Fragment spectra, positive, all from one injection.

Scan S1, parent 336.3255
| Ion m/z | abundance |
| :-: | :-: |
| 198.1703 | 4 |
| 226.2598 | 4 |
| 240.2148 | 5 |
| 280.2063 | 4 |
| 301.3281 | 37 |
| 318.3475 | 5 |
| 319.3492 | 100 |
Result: Composition C22H42NO+; not identified further. A better scan would help confirm this. Some main peaks are unassigned, so the spectrum may be mixed. tR 1254 s.

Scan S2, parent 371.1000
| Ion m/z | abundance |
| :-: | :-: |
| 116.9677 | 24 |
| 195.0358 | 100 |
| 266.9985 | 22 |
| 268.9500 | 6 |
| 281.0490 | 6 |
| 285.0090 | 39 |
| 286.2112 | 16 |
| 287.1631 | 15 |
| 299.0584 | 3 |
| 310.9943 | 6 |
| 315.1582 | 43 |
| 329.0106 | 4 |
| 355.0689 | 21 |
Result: Likely siloxane background ion. tR 1243 s.

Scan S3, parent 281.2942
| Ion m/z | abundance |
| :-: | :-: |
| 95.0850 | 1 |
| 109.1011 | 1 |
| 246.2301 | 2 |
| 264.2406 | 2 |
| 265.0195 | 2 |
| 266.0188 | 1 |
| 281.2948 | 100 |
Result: Best ion formula, uncertain: C18H37N2+. This ion alone may not settle the call. tR 1255 s.

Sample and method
Sample origin: Homo sapiens
Acquired on: LTQ Orbitrap Velos
Method: lipidomics, positive mode
Treatment: MERS-CoV delta35 mutant infection
Material: Calu-3 2B4 cells
Time: 12 hours
Study: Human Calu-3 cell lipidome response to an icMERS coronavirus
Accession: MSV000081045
